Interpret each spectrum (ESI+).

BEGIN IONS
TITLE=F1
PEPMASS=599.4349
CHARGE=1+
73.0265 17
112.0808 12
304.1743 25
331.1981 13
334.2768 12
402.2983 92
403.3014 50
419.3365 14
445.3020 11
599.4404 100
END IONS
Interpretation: Low-mass fragments fit 73.0265 C3H5O2+. Observed at 262 s.

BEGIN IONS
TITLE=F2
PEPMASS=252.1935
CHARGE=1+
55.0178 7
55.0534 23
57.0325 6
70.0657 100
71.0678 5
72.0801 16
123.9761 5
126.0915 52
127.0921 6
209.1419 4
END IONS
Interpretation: Formula candidates: C15H26NO2+ (69% of fragment height). The first would be C15H25NO2 as [M+H]+. If C15H26NO2+: assigned ions: 126.0915 C7H12NO+, 72.0801 C4H10N+, 70.0657 C4H8N+, 57.0325 C3H5O+, 55.0534 C4H7+, 55.0178 C3H3O+. Observed at 212 s.

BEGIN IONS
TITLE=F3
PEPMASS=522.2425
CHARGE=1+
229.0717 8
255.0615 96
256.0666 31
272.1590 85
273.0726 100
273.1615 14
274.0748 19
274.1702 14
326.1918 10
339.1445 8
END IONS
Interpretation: Formula candidates: C23H41NO10P+ (92% of fragment height). Observed at 250 s.

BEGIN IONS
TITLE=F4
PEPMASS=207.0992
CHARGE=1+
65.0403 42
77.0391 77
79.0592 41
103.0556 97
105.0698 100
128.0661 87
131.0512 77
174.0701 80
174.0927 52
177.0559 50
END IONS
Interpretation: Best ion formula, uncertain: C12H15O3+. Much of the strong signal is not assigned to this ion. Observed at 123 s.

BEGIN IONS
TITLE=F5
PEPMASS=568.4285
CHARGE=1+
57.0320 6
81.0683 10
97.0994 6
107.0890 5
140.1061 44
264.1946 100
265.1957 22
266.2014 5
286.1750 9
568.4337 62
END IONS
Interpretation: Low-mass fragments fit 97.0994 C7H13+, 57.0320 C3H5O+. Formula candidates: C31H58N3O6+ (89% of fragment height). Observed at 322 s.

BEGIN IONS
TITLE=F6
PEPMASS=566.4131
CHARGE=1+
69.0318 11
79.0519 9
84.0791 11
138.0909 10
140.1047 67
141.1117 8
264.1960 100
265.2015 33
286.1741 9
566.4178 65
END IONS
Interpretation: Low-mass fragments fit 84.0791 C5H10N+. Formula candidates: C31H56N3O6+ (83% of fragment height). Observed at 314 s.

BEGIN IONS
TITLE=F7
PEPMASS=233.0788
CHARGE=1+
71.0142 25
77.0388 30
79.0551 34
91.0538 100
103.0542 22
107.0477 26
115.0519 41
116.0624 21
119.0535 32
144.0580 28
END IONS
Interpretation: Best ion formula, uncertain: C13H13O4+. Confidence 0.60. Observed at 210 s.
Assigned peaks: m/z 107.0477 C7H7O+ | m/z 103.0542 C8H7+ | m/z 91.0538 C7H7+ | m/z 79.0551 C6H7+ | m/z 77.0388 C6H5+ | m/z 71.0142 C3H3O2+

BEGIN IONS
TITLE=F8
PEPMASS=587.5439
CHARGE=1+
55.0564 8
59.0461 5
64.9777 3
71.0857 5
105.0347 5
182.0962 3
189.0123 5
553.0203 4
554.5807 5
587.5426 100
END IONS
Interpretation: Low-mass fragments fit 71.0857 C5H11+. Observed at 455 s.

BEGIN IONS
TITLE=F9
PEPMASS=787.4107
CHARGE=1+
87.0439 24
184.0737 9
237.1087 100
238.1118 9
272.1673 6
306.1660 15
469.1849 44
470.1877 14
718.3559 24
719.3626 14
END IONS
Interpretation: Low-mass fragments fit 87.0439 C4H7O2+. Observed at 277 s.

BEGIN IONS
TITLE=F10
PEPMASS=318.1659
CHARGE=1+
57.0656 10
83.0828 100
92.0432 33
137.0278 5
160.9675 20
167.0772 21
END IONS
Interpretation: Ion formula C16H25NNaO4+; adduct and structure open. This ion alone may not settle the call. Much of the strong signal is not assigned to this ion. Observed at 170 s.

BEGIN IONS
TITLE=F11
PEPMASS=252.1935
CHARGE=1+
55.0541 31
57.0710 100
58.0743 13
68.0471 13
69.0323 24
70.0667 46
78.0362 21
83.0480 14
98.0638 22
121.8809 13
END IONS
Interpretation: Best ion formula, uncertain: C15H26NO2+. Confidence 0.63. Observed at 242 s.
Assigned peaks: m/z 83.0480 C5H7O+ | m/z 70.0667 C4H8N+ | m/z 69.0323 C4H5O+ | m/z 57.0710 C4H9+ | m/z 55.0541 C4H7+

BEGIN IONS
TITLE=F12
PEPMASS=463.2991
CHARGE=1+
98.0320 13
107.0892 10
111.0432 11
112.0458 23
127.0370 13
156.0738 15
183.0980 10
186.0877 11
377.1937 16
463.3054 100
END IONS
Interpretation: No annotation. Observed at 242 s.

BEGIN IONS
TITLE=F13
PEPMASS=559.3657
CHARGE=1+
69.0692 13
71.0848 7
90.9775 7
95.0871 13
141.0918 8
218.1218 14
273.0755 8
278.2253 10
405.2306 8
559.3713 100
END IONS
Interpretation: Low-mass fragments fit 95.0871 C7H11+, 71.0848 C5H11+, 69.0692 C5H9+. Observed at 234 s.

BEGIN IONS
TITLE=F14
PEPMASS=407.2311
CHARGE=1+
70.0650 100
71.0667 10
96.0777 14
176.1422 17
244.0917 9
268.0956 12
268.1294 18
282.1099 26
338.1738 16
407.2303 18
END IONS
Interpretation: Formula candidates: C25H31N2O3+ (82% of fragment height). The first would be C25H30N2O3 as [M+H]+. If C25H31N2O3+: peaks explained: 338.1738 C21H24NO3+, 282.1099 C17H16NO3+, 268.1294 C17H18NO2+, 268.0956 C16H14NO3+, 176.1422 C12H18N+, 70.0650 C4H8N+. Observed at 147 s.

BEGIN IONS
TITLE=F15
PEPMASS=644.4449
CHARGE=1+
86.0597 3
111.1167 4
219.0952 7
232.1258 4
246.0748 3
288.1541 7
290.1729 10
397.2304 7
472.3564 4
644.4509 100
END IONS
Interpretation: Low-mass fragments fit 111.1167 C8H15+, 86.0597 C4H8NO+. Observed at 293 s.

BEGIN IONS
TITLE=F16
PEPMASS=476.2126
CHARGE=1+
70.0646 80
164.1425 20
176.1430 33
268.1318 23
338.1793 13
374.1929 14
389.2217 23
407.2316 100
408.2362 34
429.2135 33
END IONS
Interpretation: Ion C25H31N3NaO5+, likely [M+Na]+ of C25H31N3O5; structure open. Confidence 0.72. Observed at 140 s.
Structure candidates for C25H31N3O5 [M+Na]+, most likely first: 0.48 Citrinalin B, CC1(C)CC(=O)c2c(ccc3c2NC(=O)C32CC3([N+](=O)[O-])CN4CCCC4CC3C2(C)C)O1 | 0.11 Cycloexpansamine B, CC1(C)CC(=O)c2c(O)ccc3c2N1C(=O)C31CC2([N+](=O)[O-])CN3CCCC3CC2C1(C)C | 0.41 not listed
Assigned peaks: m/z 407.2316 C25H31N2O3+ (NNaO2 lost) | m/z 176.1430 C12H18N+ | m/z 164.1425 C11H18N+ | m/z 70.0646 C4H8N+

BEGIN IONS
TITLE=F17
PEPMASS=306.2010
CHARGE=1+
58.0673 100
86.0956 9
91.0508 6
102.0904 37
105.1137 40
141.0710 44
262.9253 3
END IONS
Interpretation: Low-mass fragments fit 105.1137 C3H13N4+, 86.0956 C5H12N+. Observed at 186 s.

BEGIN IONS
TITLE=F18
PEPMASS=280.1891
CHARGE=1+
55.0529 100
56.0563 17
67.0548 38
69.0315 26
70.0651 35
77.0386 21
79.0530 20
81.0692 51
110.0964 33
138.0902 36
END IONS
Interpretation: Best ion formula, uncertain: C16H26NO3+. Confidence 0.63. Observed at 166 s.
Assigned peaks: m/z 138.0902 C8H12NO+ | m/z 110.0964 C7H12N+ | m/z 81.0692 C6H9+ | m/z 79.0530 C6H7+ | m/z 77.0386 C6H5+ | m/z 70.0651 C4H8N+ | m/z 69.0315 C4H5O+ | m/z 67.0548 C5H7+ | m/z 55.0529 C4H7+

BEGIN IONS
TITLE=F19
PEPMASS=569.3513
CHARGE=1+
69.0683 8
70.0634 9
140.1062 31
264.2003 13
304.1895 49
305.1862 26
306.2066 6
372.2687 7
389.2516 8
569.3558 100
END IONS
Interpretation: Low-mass fragments fit 70.0634 C4H8N+, 69.0683 C5H9+. Possible markers: 70.0634 (proline immonium). Observed at 230 s.

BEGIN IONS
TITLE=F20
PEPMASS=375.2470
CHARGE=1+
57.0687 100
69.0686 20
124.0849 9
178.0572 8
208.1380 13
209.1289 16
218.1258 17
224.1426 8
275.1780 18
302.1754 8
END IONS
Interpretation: Low-mass fragments fit 69.0686 C5H9+, 57.0687 C4H9+. Observed at 244 s.

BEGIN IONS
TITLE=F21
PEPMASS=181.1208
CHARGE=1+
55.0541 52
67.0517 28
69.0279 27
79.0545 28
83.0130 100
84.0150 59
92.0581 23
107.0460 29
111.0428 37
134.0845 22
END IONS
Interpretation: Best ion formula, uncertain: C11H17O2+. A better scan would help confirm this. Much of the strong signal is not assigned to this ion. Observed at 157 s.

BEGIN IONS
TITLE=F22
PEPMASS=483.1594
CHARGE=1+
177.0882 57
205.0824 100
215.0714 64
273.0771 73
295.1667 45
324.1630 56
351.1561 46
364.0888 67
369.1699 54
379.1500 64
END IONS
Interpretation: No annotation. Observed at 190 s.

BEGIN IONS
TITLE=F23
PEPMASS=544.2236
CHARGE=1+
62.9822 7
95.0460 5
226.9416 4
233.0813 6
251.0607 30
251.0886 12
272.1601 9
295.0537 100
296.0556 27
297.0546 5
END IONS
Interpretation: Formula candidates: C25H35N3NaO9+ (83% of fragment height). Observed at 246 s.

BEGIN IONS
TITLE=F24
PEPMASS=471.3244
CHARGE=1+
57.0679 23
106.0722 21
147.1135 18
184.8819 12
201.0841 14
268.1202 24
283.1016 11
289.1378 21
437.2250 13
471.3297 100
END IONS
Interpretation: Low-mass fragments fit 57.0679 C4H9+. Observed at 270 s.

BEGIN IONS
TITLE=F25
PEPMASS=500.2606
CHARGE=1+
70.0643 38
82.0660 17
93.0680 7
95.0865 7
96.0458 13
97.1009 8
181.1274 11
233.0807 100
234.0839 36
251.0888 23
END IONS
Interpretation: Best ion formula, uncertain: C28H38NO7+. Confidence 0.58. Observed at 224 s.
Structure candidates for C28H37NO7 [M+H]+, most likely first: 0.46 Perinadine A, CC=CCCCCC(=O)C(C)C(=O)N1CCC2C3OC(C)C(C)c4c(C)c(O)c(C(=O)O)c(c43)OC21 | 0.54 not listed
Assigned peaks: m/z 251.0888 C13H15O5+ | m/z 233.0807 C13H13O4+ | m/z 97.1009 C7H13+ | m/z 96.0458 C5H6NO+ | m/z 95.0865 C7H11+ | m/z 93.0680 C7H9+ | m/z 82.0660 C5H8N+ | m/z 70.0643 C4H8N+

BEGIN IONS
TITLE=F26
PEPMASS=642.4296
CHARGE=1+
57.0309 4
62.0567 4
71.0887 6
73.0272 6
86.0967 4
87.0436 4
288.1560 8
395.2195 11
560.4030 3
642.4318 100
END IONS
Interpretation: Low-mass fragments fit 87.0436 C4H7O2+, 86.0967 C5H12N+, 73.0272 C3H5O2+. Possible markers: 86.0967 (leucine or isoleucine immonium). Observed at 285 s.

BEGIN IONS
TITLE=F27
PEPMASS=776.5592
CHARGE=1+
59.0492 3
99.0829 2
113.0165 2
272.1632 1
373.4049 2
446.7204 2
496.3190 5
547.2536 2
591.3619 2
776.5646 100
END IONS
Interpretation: Low-mass fragments fit 59.0492 C3H7O+. Observed at 309 s.

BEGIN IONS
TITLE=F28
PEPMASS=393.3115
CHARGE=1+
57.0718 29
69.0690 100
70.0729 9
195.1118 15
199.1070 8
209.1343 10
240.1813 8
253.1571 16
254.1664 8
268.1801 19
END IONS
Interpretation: Low-mass fragments fit 69.0690 C5H9+. Formula candidates: C23H41N2O3+ (62% of fragment height). Observed at 344 s.

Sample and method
Organisms in the study include: Scopulariopsis sp, Beauveria sp.
MS platform: 6545 Quadrupole Time-of-Flight
Study design: Extracts of many fungi co-isolated from a mullet fish gut were compared by GNPS molecular networking to find producers of scopularide lipodepsipeptides. The runs are extracts of different fungal isolates, with no replicated comparison groups.
This injection: strain: CMB-F518; material: fungal culture extract; extract: ethyl acetate
Dataset: FISH LIBRARY Lipodepsipeptides
